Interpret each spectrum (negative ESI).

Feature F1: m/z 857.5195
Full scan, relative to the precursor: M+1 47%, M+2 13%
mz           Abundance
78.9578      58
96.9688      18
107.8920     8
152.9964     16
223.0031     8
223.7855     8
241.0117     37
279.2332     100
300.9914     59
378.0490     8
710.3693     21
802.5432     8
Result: Ion formula probably C45H78O13P-. A better scan would help confirm this. Elutes at 697 s. CE 40.

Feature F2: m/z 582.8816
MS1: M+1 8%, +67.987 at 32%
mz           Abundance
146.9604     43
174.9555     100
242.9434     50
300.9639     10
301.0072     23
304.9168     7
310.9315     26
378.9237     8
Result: Likely inorganic or metal-containing ion. Confidence 0.80. Elutes at 696 s. CE 40.

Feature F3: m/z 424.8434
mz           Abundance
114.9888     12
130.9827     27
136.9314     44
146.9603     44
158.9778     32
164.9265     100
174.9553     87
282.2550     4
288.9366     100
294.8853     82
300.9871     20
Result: Likely inorganic or metal-containing ion. Confidence 0.80. The spectrum may be mixed. Elutes at 696 s. CE 40.

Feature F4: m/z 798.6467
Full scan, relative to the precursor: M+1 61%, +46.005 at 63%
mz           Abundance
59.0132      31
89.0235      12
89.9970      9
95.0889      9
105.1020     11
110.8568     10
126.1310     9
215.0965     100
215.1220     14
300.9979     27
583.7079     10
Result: Ion formula probably C46H88NO9-. Elutes at 695 s. CE 40.

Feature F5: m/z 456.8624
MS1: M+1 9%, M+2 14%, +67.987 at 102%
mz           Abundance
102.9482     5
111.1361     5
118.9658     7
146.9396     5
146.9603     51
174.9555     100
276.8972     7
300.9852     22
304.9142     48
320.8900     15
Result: Likely inorganic or metal-containing ion. Confidence 0.80. Elutes at 695 s. CE 40.

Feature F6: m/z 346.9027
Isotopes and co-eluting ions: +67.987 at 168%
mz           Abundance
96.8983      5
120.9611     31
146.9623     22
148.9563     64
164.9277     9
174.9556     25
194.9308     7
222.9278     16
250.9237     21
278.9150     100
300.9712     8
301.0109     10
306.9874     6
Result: Likely inorganic or metal-containing ion. Confidence 0.80. Elutes at 694 s. CE 40.

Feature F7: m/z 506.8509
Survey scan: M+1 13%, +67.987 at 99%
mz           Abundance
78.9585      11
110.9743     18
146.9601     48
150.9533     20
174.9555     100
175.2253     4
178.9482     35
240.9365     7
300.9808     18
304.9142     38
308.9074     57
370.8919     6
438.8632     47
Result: Likely inorganic or metal-containing ion. Confidence 0.80. Elutes at 696 s. CE 40.

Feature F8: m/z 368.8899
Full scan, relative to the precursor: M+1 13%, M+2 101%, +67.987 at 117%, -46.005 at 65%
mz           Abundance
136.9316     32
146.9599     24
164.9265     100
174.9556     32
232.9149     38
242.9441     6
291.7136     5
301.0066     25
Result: Likely inorganic or metal-containing ion. Confidence 0.80. Elutes at 697 s. CE 40.

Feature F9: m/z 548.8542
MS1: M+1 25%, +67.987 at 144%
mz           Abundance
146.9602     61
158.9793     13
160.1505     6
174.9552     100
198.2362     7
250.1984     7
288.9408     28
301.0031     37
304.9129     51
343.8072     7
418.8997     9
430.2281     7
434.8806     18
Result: Likely inorganic or metal-containing ion. Confidence 0.80. Elutes at 696 s. CE 40.

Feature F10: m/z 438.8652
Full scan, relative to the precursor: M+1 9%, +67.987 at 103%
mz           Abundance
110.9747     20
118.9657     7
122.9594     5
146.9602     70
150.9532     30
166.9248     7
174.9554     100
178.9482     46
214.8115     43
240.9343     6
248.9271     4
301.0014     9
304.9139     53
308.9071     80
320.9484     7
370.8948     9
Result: Likely inorganic or metal-containing ion. Confidence 0.80. Elutes at 695 s. CE 40.

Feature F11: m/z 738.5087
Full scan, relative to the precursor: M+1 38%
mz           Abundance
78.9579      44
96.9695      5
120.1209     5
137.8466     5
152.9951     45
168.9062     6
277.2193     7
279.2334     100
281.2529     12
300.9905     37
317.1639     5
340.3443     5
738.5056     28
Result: Composition C41H73NO8P-; not identified further. A better scan would help confirm this. Elutes at 695 s. CE 40.

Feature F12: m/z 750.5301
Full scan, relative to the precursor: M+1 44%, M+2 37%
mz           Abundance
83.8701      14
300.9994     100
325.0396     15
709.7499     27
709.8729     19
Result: Ion C39H77NO10P-, likely [M+CH3COO]- of C37H74NO8P; structure open. Elutes at 695 s. CE 40.

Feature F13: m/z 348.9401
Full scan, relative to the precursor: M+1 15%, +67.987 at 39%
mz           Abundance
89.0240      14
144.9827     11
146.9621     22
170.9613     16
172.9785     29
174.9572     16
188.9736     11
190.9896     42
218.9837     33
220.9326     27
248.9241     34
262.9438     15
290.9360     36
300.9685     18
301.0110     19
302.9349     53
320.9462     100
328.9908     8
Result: Likely inorganic or metal-containing ion. Confidence 0.80. Elutes at 697 s. CE 40.

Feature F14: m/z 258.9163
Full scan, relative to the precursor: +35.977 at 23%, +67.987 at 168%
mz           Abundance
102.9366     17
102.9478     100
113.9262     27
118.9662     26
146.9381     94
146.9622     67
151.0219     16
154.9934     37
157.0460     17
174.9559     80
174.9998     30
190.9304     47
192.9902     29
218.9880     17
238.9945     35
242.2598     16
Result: Likely inorganic or metal-containing ion. Confidence 0.80. Elutes at 694 s. CE 40.

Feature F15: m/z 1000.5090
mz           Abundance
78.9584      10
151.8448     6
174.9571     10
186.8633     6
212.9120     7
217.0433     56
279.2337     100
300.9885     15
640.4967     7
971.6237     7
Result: Ion formula probably C48H80N3O15P2-. The spectrum may be mixed. Elutes at 694 s. CE 40.

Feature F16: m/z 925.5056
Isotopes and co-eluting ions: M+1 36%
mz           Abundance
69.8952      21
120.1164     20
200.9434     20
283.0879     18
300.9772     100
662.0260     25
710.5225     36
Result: Ion formula probably C46H79NaO15P-. Another ion of the same compound would help confirm this. Elutes at 694 s. CE 40.

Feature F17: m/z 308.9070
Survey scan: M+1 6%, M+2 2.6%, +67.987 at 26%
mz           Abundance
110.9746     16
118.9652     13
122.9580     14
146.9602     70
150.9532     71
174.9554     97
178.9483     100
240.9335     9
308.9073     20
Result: Likely inorganic or metal-containing ion. Confidence 0.80. Elutes at 698 s. CE 40.

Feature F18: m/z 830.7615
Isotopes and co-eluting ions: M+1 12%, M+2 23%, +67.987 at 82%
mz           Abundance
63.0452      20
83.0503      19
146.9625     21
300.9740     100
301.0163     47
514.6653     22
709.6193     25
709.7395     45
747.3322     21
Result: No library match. Formula: undetermined. Elutes at 695 s. CE 40.

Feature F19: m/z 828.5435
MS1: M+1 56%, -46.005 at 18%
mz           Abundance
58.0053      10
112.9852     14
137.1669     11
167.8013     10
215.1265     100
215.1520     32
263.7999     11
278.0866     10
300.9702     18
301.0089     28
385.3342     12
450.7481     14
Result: Ion formula probably C42H77F3NO11-. Another ion of the same compound would help confirm this. Confidence 0.71. Elutes at 698 s. CE 40.
Annotated peaks: 112.9852 = C2F3O2- | 215.1265 = C11H19O4-

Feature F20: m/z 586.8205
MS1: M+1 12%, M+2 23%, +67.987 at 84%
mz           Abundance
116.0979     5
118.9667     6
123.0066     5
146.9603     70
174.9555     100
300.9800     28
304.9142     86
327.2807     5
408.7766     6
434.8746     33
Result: Likely inorganic or metal-containing ion. Confidence 0.80. Elutes at 697 s. CE 40.

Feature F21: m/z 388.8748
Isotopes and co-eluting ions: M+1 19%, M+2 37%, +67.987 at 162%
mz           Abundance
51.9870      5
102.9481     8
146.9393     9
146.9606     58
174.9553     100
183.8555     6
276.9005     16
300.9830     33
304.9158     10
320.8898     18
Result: Likely inorganic or metal-containing ion. Confidence 0.80. Elutes at 695 s. CE 40.

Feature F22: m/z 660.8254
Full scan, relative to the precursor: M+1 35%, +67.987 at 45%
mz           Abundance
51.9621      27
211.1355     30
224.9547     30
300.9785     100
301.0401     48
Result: Likely inorganic or metal-containing ion. Confidence 0.65. Elutes at 695 s. CE 40.

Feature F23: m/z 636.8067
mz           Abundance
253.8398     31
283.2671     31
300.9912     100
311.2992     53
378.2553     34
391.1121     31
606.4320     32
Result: Likely inorganic or metal-containing ion. A better scan would help confirm this. Confidence 0.78. The spectrum may be mixed. Elutes at 696 s. CE 40.

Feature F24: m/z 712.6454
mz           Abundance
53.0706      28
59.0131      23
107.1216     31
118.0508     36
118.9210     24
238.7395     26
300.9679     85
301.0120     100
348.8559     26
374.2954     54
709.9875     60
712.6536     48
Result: Ion formula probably C43H86NO6-. A better scan would help confirm this. Some main peaks are unassigned, so the spectrum may be mixed. The spectrum may be mixed. Elutes at 695 s. CE 40.

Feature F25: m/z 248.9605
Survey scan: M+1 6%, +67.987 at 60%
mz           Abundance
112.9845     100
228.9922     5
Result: Likely salt cluster ion: C4O4F6Na-. Confidence 0.97. Elutes at 698 s. CE 40.

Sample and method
Sample origin: Triticum aestivum
MS platform: Thermo Q Exactive HF-X Orbitrap
Extract: 80% methanol
Method: negative polarity, C18
Material: grain
Strain: Zhoumai 22
Sample metadata: cultivar: ZM22; chromatography: Reversed phase; Thermo Hypersil GOLD C18 (100 x 2.1mm, 1.9um)
Project: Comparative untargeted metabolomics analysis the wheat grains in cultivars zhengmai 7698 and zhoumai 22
